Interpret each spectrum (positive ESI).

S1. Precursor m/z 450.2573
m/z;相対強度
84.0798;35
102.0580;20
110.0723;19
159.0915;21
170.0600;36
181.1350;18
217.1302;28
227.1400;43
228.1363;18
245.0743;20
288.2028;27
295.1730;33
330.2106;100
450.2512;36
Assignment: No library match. Formula: undetermined. Precursor loses C6H10O5 to 288.2028. Low-mass fragments fit 159.0915 C10H11N2+, 84.0798 C5H10N+. Often a marker: 159.0915 (tryptophan immonium), 84.0798 (lysine or pipecolate immonium); isomers are possible. Retention time: 99 s.

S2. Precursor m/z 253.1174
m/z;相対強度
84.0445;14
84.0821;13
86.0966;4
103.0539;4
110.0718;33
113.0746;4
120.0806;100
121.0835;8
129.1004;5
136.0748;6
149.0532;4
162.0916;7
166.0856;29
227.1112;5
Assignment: [M+H]+ of C12H16N2O4; a weak lead is Ser-phe, NC(CO)C(=O)NC(Cc1ccccc1)C(=O)O or something close to it. Class: Carboxylic acids and derivatives. Retention time: 93 s.
Fragment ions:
  166.0856 C9H12NO2+ (loss of C3H5NO2)
  162.0916 C10H12NO+ (loss of C2H5NO3)
  136.0748 C8H10NO+
  120.0806 C8H10N+
  103.0539 C8H7+
  86.0966 C5H12N+
  84.0445 C4H6NO+
Chance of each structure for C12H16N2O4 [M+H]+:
  62% Ser-phe, NC(CO)C(=O)NC(Cc1ccccc1)C(=O)O
  38% other

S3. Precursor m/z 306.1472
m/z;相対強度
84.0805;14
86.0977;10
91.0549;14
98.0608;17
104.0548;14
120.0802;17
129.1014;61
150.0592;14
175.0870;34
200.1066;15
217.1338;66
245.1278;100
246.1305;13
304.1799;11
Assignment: Ion formula probably C12H24N3O4S+. This scan alone may not settle the call. Retention time: 114 s.

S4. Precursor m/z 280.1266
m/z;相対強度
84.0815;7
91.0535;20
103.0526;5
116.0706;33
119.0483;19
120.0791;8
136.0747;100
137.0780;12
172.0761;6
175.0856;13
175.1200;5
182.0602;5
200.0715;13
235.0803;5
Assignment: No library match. Formula: undetermined. Low-mass fragments fit 116.0706 C5H10NO2+, 91.0535 C7H7+, 84.0815 C5H10N+. Often a marker: 91.0535 (benzyl or tropylium); isomers are possible. Retention time: 97 s.

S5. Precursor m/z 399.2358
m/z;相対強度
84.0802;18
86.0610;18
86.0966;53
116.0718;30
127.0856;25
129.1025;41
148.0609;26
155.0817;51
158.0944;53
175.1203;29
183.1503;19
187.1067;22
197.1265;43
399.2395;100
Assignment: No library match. Formula: undetermined. Low-mass fragments fit 129.1025 C6H13N2O+, 86.0966 C5H12N+, 86.0610 C4H8NO+, 84.0802 C5H10N+. Often a marker: 86.0966 (leucine or isoleucine immonium), 84.0802 (lysine or pipecolate immonium); isomers are possible. Retention time: 106 s.

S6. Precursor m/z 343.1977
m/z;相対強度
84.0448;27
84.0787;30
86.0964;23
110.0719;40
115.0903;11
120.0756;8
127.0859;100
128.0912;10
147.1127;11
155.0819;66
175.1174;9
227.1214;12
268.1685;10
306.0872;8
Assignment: Ion formula probably C15H27N4O5+. Retention time: 108 s.
Fragment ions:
  155.0819 C7H11N2O2+
  147.1127 C6H15N2O2+
  127.0859 C6H11N2O+
  110.0719 C5H8N3+
  86.0964 C5H12N+
  84.0448 C4H6NO+

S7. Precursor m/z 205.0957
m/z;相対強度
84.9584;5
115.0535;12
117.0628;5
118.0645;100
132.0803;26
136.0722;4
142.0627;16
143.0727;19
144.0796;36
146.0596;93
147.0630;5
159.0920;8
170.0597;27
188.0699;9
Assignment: [M+H]+ of C11H12N2O2, probably Tryptophan, NC(Cc1c[nH]c2ccccc12)C(=O)O. Class: Indoles and derivatives. Retention time: 108 s.
Fragment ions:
  188.0699 C11H10NO2+ (loss of NH3)
  170.0597 C11H8NO+ (loss of H2O + NH3)
  159.0920 C10H11N2+ tryptophan immonium
  146.0596 C9H8NO+ (loss of C2H5NO)
  143.0727 C10H9N+•
  132.0803 C9H10N+ (*Cc1c[nH]c2ccccc12)
  118.0645 C8H8N+ (*c1c[nH]c2ccccc12)
  115.0535 C9H7+ (loss of C2H6N2O2)
Chance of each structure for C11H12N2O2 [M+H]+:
  71% Tryptophan, NC(Cc1c[nH]c2ccccc12)C(=O)O
  29% other

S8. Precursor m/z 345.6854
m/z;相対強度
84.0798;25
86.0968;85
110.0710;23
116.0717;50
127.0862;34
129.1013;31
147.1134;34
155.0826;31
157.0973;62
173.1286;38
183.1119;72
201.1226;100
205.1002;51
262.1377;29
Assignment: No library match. Formula: undetermined. Low-mass fragments fit 110.0710 C5H8N3+, 86.0968 C5H12N+. Often a marker: 110.0710 (histidine immonium), 86.0968 (leucine or isoleucine immonium); isomers are possible. Retention time: 116 s.

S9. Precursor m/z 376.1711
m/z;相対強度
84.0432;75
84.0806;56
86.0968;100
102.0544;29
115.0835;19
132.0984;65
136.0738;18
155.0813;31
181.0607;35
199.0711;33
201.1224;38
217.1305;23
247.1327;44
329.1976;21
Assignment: Ion formula probably C15H26N3O8+. Retention time: 104 s.
Fragment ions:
  247.1327 C13H17N3O2+•
  201.1224 C9H17N2O3+
  199.0711 C8H11N2O4+
  181.0607 C8H9N2O3+
  155.0813 C7H11N2O2+
  102.0544 C4H8NO2+
  86.0968 C5H12N+
  84.0806 C5H10N+
Chance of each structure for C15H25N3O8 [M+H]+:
  15% Glu-Asp-Leu, CC(C)CC(NC(=O)C(CC(=O)O)NC(=O)C(N)CCC(=O)O)C(=O)O
  10% Glu-Asp-Ile, CCC(C)C(NC(=O)C(CC(=O)O)NC(=O)C(N)CCC(=O)O)C(=O)O
  5% Asp-Glu-Ile, CCC(C)C(NC(=O)C(CCC(=O)O)NC(=O)C(N)CC(=O)O)C(=O)O
  5% Asp-Glu-Leu, CC(C)CC(NC(=O)C(CCC(=O)O)NC(=O)C(N)CC(=O)O)C(=O)O
  65% other

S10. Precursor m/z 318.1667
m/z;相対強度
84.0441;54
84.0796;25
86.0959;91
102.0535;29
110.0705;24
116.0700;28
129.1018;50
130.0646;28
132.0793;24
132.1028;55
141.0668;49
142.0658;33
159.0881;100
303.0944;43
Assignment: C13H24N3O6+; most likely C13H23N3O6 as [M+H]+. No structure assigned. This scan alone may not settle the call. Retention time: 99 s.
Fragment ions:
  142.0658 C10H8N+
  141.0668 C6H9N2O2+
  132.1028 C6H14NO2+
  130.0646 C9H8N+
  129.1018 C6H13N2O+
  116.0700 C5H10NO2+
  110.0705 C5H8N3+
  86.0959 C5H12N+
  84.0441 C4H6NO+

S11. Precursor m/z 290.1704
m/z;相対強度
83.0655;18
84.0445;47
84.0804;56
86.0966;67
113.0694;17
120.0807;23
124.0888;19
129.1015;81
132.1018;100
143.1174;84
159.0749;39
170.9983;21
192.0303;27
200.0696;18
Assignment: C12H24N3O5+; most likely C12H23N3O5 as [M+H]+. No structure assigned. This scan alone may not settle the call. Retention time: 114 s.
Fragment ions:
  143.1174 C7H15N2O+
  132.1018 C6H14NO2+
  129.1015 C6H13N2O+
  120.0807 C8H10N+
  86.0966 C5H12N+
  84.0804 C5H10N+
  84.0445 C4H6NO+
Chance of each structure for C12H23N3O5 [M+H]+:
  12% Thr-Gly-Ile, CCC(C)C(NC(=O)CNC(=O)C(N)C(C)O)C(=O)O
  8% Ser-Ala-Ile, CCC(C)C(NC(=O)C(C)NC(=O)C(N)CO)C(=O)O
  6% Thr-Gly-Leu, CC(C)CC(NC(=O)CNC(=O)C(N)C(C)O)C(=O)O
  6% Ala-Ser-Ile, CCC(C)C(NC(=O)C(CO)NC(=O)C(C)N)C(=O)O
  68% other

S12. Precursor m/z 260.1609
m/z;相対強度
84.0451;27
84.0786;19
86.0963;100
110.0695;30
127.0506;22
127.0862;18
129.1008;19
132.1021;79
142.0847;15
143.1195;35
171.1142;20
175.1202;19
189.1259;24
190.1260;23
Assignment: C11H22N3O4+; most likely C11H21N3O4 as [M+H]+. No structure assigned. Class: Carboxylic acids and derivatives. Retention time: 105 s.
Fragment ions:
  189.1259 C11H15N3+•
  132.1021 C6H14NO2+
  127.0862 C6H11N2O+
  127.0506 C5H7N2O2+
  86.0963 C5H12N+
  84.0451 C4H6NO+
Chance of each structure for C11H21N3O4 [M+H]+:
  15% Gly-Ala-Ile, CCC(C)C(NC(=O)C(C)NC(=O)CN)C(=O)O
  5% Ala-Gly-Ile, CCC(C)C(NC(=O)CNC(=O)C(C)N)C(=O)O
  4% Gly-Ile-Ala, CCC(C)C(NC(=O)CN)C(=O)NC(C)C(=O)O
  76% other

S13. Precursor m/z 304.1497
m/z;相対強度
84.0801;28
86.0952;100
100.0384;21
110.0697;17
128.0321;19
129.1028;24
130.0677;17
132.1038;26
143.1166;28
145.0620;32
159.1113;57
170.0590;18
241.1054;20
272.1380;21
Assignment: Ion formula C12H22N3O6+; adduct and structure open. This scan alone may not settle the call. Retention time: 103 s.

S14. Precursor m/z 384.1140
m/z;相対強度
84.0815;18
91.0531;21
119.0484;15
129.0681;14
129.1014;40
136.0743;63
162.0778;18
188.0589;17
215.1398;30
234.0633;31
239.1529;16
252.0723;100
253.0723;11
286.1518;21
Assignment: [M+H]+ of C14H17N5O8, probably S-N6-succinyladenosine, O=C(O)CC(Nc1ncnc2c1ncn2C1OC(CO)C(O)C1O)C(=O)O. Class: Purine nucleosides. Retention time: 99 s.
Fragment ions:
  253.0723 C13H9N4O2+
  252.0723 C9H10N5O4+ (*n1cnc2c(NC(CC(=O)O)C(=O)O)ncnc21)
  188.0589 C10H8N2O2+•
  162.0778 C7H8N5+
  136.0743 C6H8N4+•
  129.1014 C6H13N2O+
  119.0484 C8H7O+
  84.0815 C5H10N+
Chance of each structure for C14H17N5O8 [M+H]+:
  77% S-N6-succinyladenosine, O=C(O)CC(Nc1ncnc2c1ncn2C1OC(CO)C(O)C1O)C(=O)O
  23% other

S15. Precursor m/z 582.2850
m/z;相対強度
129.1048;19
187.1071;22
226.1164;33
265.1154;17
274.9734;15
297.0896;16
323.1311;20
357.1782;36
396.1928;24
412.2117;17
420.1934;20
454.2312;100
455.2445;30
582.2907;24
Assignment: Ion formula probably C25H40N7O9+. This scan alone may not settle the call. Retention time: 91 s.
Fragment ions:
  582.2907 precursor
  455.2445 C16H35N6O9+
  454.2312 C20H32N5O7+
  396.1928 C22H26N3O4+
  323.1311 C9H19N6O7+
  187.1071 C8H15N2O3+
Chance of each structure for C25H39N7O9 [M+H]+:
  10% CC(N)C(=O)NCC(=O)N1CCCC1C(=O)N1CC(O)CC1C(=O)NCC(=O)N1CCCC1C(=O)NC(C)C(=O)O (in silico)
  90% other

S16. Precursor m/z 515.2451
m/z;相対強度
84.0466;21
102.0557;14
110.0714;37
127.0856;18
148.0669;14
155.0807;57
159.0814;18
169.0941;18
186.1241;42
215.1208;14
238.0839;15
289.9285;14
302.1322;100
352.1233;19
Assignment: C21H35N6O9+; most likely C21H34N6O9 as [M+H]+. No structure assigned. This scan alone may not settle the call. Retention time: 95 s.
Fragment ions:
  352.1233 C14H18N5O6+
  186.1241 C8H16N3O2+
  155.0807 C7H11N2O2+
  110.0714 C5H8N3+
  102.0557 C4H8NO2+
Chance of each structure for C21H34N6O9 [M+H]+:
  11% CC(C)C(NC(=O)C(N)CC(N)=O)C(=O)N1CCCC1C(=O)NCC(=O)NC(CCC(=O)O)C(=O)O (in silico)
  89% other

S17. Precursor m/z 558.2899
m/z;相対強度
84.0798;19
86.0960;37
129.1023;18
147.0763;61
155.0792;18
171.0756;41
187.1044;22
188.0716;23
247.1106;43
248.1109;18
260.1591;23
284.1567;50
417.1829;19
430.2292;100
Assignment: Ion formula probably C23H40N7O9+. This scan alone may not settle the call. Retention time: 116 s.
Fragment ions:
  430.2292 C18H32N5O7+
  417.1829 C16H27N5O8+•
  284.1567 C8H22N5O6+
  188.0716 C11H10NO2+
  171.0756 C7H11N2O3+
  155.0792 C5H9N5O+•
  147.0763 C5H11N2O3+
  129.1023 C6H13N2O+
  86.0960 C5H12N+

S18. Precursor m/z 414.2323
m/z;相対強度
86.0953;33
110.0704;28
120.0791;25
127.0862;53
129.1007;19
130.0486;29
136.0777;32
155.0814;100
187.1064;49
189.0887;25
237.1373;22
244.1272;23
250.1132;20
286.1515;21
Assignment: Ion formula probably C18H32N5O6+. This scan alone may not settle the call. Retention time: 97 s.
Fragment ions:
  286.1515 C11H20N5O4+
  250.1132 C7H16N5O5+
  237.1373 C16H17N2+
  189.0887 C10H11N3O+•
  155.0814 C7H11N2O2+
  127.0862 C6H11N2O+
  110.0704 C5H8N3+
Chance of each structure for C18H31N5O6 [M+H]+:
  14% CC(C)CC(NC(=O)CNC(=O)C1CCCN1)C(=O)NC(CCC(N)=O)C(=O)O
  86% other

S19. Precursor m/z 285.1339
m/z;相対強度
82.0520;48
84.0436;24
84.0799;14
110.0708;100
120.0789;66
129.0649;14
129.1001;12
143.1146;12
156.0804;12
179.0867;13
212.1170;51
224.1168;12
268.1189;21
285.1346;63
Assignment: Ion formula probably C15H17N4O2+. This scan alone may not settle the call. Retention time: 104 s.
Fragment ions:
  285.1346 precursor
  224.1168 C14H14N3+ (loss of CH3NO2)
  212.1170 C13H14N3+ (loss of C2H3NO2)
  156.0804 C11H10N+
  129.0649 C5H9N2O2+
  110.0708 C5H8N3+
  84.0799 C5H10N+
  84.0436 C4H6NO+
Chance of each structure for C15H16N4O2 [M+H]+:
  25% CYCLO(-HIS-PHE), O=C1NC(Cc2cnc[nH]2)C(=O)NC1Cc1ccccc1
  75% other

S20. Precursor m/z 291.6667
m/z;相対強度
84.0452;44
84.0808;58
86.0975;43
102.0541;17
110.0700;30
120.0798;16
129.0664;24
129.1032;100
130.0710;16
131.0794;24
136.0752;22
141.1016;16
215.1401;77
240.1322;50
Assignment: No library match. Formula: undetermined. Low-mass fragments fit 84.0808 C5H10N+, 84.0452 C4H6NO+. Often a marker: 84.0808 (lysine or pipecolate immonium), 84.0452 (glutamate or glutamine fragment); isomers are possible. Retention time: 106 s.

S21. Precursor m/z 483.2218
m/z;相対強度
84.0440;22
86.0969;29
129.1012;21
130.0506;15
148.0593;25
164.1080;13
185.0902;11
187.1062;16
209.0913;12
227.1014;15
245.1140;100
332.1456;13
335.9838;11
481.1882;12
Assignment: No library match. Formula: undetermined. Low-mass fragments fit 130.0506 C5H8NO3+, 86.0969 C5H12N+, 84.0440 C4H6NO+. Often a marker: 86.0969 (leucine or isoleucine immonium), 84.0440 (glutamate or glutamine fragment); isomers are possible. Retention time: 95 s.

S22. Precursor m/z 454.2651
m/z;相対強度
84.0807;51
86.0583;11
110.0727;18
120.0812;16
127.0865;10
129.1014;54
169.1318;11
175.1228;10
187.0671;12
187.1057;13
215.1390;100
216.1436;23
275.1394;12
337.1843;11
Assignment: C21H36N5O6+; most likely C21H35N5O6 as [M+H]+. No structure assigned. This scan alone may not settle the call. Retention time: 104 s.
Fragment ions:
  275.1394 C15H19N2O3+
  215.1390 C10H19N2O3+
  175.1228 C11H15N2+
  129.1014 C6H13N2O+
  127.0865 C6H11N2O+
  120.0812 C8H10N+
  84.0807 C5H10N+
Chance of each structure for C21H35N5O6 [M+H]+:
  16% CC(C)C(NC(=O)C1CCCN1C(=O)C(CCCCN)NC(=O)C1CCC(=O)N1)C(=O)O (in silico)
  84% other

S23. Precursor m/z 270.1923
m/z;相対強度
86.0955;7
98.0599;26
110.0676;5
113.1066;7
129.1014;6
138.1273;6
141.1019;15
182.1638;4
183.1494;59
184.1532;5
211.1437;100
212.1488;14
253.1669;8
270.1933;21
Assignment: [M+H]+ of C12H23N5O2; a weak lead is cyclo(L-Leu-Arg), CC(C)CC1NC(=O)C(CCCNC(=N)N)NC1=O or something close to it. Class: Carboxylic acids and derivatives. Retention time: 98 s.
Fragment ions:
  270.1933 precursor
  253.1669 C12H21N4O2+ (loss of NH3)
  211.1437 C11H19N2O2+ (loss of CH5N3)
  183.1494 C10H19N2O+ (loss of C2H5N3O)
  141.1019 C7H13N2O+
  138.1273 C9H16N+
  129.1014 C6H13N2O+
  113.1066 C6H13N2+
  98.0599 C5H8NO+
  86.0955 C5H12N+
Chance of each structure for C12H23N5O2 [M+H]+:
  44% cyclo(L-Leu-Arg), CC(C)CC1NC(=O)C(CCCNC(=N)N)NC1=O
  7% CCC(C)C1NC(=O)C(CCCNC(=N)N)NC1=O (in silico)
  49% other

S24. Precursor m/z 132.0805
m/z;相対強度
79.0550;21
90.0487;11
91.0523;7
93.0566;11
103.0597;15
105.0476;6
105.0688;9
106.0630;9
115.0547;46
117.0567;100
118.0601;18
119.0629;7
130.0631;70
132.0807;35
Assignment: Ion formula C9H10N+; adduct and structure open. This scan alone may not settle the call. Retention time: 112 s.
Fragment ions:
  132.0807 precursor
  117.0567 C8H7N+•
  115.0547 C9H7+ (loss of NH3)
  93.0566 C6H7N+•
  79.0550 C6H7+ (loss of C3H3N)

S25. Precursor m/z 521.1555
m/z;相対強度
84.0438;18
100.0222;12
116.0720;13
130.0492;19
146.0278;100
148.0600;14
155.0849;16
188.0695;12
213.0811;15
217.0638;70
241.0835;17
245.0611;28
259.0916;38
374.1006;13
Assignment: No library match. Formula: undetermined. Low-mass fragments fit 155.0849 C12H11+, 130.0492 C5H8NO3+, 84.0438 C4H6NO+. Often a marker: 84.0438 (glutamate or glutamine fragment); isomers are possible. Retention time: 116 s.

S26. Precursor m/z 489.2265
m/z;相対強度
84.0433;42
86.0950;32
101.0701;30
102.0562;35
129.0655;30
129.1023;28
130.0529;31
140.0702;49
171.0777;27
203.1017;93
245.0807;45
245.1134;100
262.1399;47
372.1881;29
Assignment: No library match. Formula: undetermined. Low-mass fragments fit 129.0655 C5H9N2O2+, 101.0701 C4H9N2O+. Retention time: 100 s.

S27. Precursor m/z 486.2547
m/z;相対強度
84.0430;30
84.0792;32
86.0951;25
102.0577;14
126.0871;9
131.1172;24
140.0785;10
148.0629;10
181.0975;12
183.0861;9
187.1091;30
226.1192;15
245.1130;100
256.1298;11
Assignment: Ion formula probably C21H36N5O8+. This scan alone may not settle the call. Retention time: 92 s.
Fragment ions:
  256.1298 C11H18N3O4+
  245.1130 C10H17N2O5+
  226.1192 C10H16N3O3+
  183.0861 C6H15O6+
  181.0975 C9H13N2O2+
  131.1172 C6H15N2O+

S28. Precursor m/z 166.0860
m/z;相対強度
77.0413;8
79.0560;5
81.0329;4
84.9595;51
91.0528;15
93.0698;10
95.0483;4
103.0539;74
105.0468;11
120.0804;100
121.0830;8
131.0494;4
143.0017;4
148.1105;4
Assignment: [M+H]+ of C9H11NO2, probably Phenylalanine, NC(Cc1ccccc1)C(=O)O. Class: Carboxylic acids and derivatives. Retention time: 102 s.
Fragment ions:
  120.0804 C8H10N+ phenylalanine immonium
  103.0539 C8H7+ (loss of CH5NO2)
  93.0698 C7H9+ (*Cc1ccccc1)
Chance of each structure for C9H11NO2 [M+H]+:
  90% Phenylalanine, NC(Cc1ccccc1)C(=O)O
  10% other

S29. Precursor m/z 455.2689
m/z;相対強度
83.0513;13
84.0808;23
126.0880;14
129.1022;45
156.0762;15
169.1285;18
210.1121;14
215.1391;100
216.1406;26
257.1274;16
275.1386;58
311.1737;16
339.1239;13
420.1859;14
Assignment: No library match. Formula: undetermined. Low-mass fragments fit 156.0762 C6H10N3O2+, 84.0808 C5H10N+. Often a marker: 84.0808 (lysine or pipecolate immonium); isomers are possible. Retention time: 101 s.

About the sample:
Acquired on: maXis
Study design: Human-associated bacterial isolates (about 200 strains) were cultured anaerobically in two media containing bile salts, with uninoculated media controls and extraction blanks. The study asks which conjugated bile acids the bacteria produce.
Run details: time: 72 h anaerobic incubation; strain: Clostridium aldenense WAL_18727; method: polar C18 reverse phase, positive ESI, maXis Q-ToF; extract: methanol; medium: reinforced clostridial medium with bile salts; run type: medium control
Title: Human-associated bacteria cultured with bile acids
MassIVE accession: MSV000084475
